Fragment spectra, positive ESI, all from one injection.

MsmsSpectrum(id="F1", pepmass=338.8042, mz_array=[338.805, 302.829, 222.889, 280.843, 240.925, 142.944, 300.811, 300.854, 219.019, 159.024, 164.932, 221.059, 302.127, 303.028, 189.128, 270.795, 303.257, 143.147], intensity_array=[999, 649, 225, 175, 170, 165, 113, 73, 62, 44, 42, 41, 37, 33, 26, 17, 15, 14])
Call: Reads as inorganic or metal-containing ion. Eluted at 78 s.

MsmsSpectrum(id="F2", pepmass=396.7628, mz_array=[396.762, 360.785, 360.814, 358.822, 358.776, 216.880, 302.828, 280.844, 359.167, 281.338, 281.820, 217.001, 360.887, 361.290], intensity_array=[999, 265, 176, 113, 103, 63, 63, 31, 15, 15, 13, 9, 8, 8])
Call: Reads as inorganic or metal-containing ion. Eluted at 78 s.

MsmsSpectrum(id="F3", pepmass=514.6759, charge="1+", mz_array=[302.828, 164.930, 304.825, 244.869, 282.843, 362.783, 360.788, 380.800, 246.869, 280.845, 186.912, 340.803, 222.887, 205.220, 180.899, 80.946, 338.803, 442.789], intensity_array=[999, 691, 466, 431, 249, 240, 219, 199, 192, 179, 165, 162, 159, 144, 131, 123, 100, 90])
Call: Reads as inorganic or metal-containing ion. Eluted at 79 s.

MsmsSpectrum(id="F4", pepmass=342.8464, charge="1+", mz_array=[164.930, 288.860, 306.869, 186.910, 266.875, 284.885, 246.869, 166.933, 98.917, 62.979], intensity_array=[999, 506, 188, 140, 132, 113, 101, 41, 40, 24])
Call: Reads as inorganic or metal-containing ion. Eluted at 80 s.

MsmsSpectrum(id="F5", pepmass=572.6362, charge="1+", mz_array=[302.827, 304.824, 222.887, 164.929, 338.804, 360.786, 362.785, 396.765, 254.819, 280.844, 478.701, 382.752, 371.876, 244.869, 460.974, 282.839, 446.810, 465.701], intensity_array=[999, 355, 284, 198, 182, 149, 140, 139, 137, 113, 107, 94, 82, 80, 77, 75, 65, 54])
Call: Reads as inorganic or metal-containing ion. Eluted at 80 s.

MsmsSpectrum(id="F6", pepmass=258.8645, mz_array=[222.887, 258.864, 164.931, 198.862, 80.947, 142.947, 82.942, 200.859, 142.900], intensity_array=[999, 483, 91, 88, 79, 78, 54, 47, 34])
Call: Reads as inorganic or metal-containing ion. Eluted at 82 s.

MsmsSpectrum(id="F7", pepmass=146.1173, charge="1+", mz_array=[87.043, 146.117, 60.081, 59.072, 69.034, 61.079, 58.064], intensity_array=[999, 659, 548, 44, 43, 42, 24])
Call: Tentatively Deoxycarnitine, C[N+](C)(C)CCCC(=O)O (C7H16NO2, [M]+). Eluted at 82 s.
Possible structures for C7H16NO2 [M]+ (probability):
- Deoxycarnitine, C[N+](C)(C)CCCC(=O)O, p=0.67
- Acetylcholine, CC(=O)OCC[N+](C)(C)C, p=0.16
- other, p=0.17
Annotated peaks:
- 146.117 C7H16NO2+ precursor
- 87.043 C4H7O2+ (loss of C3H9N)
- 69.034 C4H5O+ (loss of C3H11NO)
- 60.081 C3H10N+ (loss of C4H6O2)

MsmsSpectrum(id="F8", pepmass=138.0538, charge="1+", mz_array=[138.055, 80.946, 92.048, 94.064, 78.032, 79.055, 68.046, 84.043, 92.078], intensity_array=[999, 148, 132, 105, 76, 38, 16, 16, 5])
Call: Best ion formula, uncertain: C7H8NO2+. A better scan would help confirm this. Eluted at 82 s.
Annotated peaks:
- 138.055 C7H8NO2+ precursor
- 94.064 C6H8N+ (loss of CO2)
- 92.048 C6H6N+ (loss of CH2O2)
- 84.043 C4H6NO+ (loss of C3H2O)
- 79.055 C6H7+ (loss of CHNO2)
- 78.032 C5H4N+ (loss of C2H4O2)

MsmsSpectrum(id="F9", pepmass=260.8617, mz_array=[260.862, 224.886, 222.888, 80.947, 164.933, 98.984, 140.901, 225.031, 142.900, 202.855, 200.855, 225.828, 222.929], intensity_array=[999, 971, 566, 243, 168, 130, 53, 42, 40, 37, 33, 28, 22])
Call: Reads as inorganic or metal-containing ion. Eluted at 85 s.

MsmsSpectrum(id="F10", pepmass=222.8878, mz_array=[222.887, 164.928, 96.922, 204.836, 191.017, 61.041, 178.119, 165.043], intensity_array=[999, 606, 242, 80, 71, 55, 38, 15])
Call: Reads as inorganic or metal-containing ion. A better scan would help confirm this. Eluted at 101 s.

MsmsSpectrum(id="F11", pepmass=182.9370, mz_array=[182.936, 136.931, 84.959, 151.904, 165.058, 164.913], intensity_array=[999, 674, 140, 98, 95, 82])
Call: Best ion formula, uncertain: C5H2ClNaO2P+. A better scan would help confirm this. Eluted at 105 s.

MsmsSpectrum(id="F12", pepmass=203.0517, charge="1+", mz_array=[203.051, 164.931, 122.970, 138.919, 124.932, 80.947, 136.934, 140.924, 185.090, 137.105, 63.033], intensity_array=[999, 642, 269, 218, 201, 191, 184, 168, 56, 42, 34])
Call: Reads as inorganic or metal-containing ion. A better scan would help confirm this. Eluted at 107 s.

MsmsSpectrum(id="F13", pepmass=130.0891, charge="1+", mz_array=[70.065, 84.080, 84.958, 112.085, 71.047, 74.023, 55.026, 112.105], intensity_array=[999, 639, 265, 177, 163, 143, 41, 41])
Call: No annotation. Eluted at 109 s.

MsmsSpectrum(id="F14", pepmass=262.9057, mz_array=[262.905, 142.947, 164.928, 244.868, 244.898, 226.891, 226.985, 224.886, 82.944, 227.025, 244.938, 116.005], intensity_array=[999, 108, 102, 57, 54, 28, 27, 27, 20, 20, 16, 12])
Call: Reads as inorganic or metal-containing ion. A better scan would help confirm this. Eluted at 110 s.

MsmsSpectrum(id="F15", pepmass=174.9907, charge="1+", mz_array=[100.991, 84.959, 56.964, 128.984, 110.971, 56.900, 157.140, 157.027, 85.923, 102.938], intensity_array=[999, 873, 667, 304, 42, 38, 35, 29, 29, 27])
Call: Reads as inorganic or metal-containing ion. Eluted at 112 s.

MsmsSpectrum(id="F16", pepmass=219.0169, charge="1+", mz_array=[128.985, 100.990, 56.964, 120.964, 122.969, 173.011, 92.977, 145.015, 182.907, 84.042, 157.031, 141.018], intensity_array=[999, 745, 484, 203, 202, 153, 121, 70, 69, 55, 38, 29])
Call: Reads as calcium adduct ion (CaC6H11O6+). Eluted at 112 s.

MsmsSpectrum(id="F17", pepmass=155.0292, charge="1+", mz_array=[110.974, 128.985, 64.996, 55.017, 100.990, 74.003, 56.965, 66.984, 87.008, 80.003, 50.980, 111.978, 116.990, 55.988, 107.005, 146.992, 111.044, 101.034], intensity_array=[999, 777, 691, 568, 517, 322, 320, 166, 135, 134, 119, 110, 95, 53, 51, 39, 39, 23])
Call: Not annotated. Eluted at 114 s.

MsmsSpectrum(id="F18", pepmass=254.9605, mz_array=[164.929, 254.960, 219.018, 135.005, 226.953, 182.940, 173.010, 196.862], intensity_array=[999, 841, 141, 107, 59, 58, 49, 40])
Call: Reads as inorganic or metal-containing ion. Eluted at 114 s.

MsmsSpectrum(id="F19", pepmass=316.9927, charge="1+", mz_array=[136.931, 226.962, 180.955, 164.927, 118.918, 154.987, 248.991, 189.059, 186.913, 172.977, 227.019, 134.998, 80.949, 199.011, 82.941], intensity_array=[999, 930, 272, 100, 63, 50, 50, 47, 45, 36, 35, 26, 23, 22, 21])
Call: Reads as inorganic or metal-containing ion. Eluted at 115 s.

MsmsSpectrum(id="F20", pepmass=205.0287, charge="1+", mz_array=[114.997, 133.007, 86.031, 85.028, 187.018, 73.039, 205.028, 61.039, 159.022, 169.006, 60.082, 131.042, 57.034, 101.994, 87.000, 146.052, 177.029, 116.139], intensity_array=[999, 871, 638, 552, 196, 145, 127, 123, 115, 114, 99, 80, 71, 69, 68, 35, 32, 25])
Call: Mass differences fit H2O to 187.018, 2 H2O to 169.006, CH2O2 to 159.022. Eluted at 117 s.

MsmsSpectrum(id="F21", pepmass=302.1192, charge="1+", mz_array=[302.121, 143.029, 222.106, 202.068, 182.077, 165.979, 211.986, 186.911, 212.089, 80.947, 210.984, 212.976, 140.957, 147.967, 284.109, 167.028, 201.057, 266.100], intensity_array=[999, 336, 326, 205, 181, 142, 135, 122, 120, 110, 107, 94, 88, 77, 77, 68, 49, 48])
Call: Likely formula C11H21NO7 ([M+Na]+, ion C11H21NNaO7+). A better scan would help confirm this. Eluted at 117 s.
Possible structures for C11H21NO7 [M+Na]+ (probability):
- CC(C)C(NC(C=O)C(O)C(O)C(O)CO)C(=O)O, p=0.08
- O=CC(NCCCCC(=O)O)C(O)C(O)C(O)CO, p=0.03
- CC(C)C(NCC(=O)C(O)C(O)C(O)CO)C(=O)O, p=0.03
- other, p=0.86
Annotated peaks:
- 302.121 C11H21NNaO7+ precursor
- 284.109 C11H19NNaO6+ (loss of H2O)
- 182.077 C7H13NNaO3+
- 143.029 C4H8NaO4+

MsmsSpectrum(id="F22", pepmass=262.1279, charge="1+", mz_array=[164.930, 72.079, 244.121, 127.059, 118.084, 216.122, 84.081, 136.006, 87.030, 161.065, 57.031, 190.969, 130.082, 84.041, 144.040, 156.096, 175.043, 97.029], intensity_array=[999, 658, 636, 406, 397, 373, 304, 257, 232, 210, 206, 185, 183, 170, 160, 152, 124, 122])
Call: Mass differences fit CH2O2 to 216.122, C5H8O4 to 130.082. Eluted at 117 s.

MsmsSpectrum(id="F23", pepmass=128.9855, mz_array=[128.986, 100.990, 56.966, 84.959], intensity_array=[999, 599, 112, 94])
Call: Reads as calcium adduct ion (CaC3H5O3+). Eluted at 118 s.

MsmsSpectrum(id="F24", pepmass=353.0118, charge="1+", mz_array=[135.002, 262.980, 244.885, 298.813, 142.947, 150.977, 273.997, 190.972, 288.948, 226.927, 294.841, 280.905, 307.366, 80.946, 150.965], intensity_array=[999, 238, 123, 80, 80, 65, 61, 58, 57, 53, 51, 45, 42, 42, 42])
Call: Reads as inorganic or metal-containing ion. Eluted at 120 s.

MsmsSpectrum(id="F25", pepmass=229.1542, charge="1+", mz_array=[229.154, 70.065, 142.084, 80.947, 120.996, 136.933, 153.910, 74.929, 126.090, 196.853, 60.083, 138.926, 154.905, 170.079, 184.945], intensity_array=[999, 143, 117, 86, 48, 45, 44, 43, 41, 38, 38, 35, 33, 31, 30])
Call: The ion is C11H21N2O3+. A better scan would help confirm this. Eluted at 125 s.

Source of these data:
Sample origin: Mus musculus
Instrument: 6545 Q-TOF LC/MS
Latitude and longitude as deposited: 40.00 N, 83.02 W
Treatment: LPS ARDS plus IL10 engineered EVs
Material: bronchoalveolar lavage fluid
Health: ARDS model
Extract: chloroform-methanol-water (1:3:1)
Data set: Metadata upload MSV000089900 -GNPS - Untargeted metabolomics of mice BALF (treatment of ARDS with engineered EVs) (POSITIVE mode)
Tags: BALF, Mouse, ARDS, Extracellular vesicles
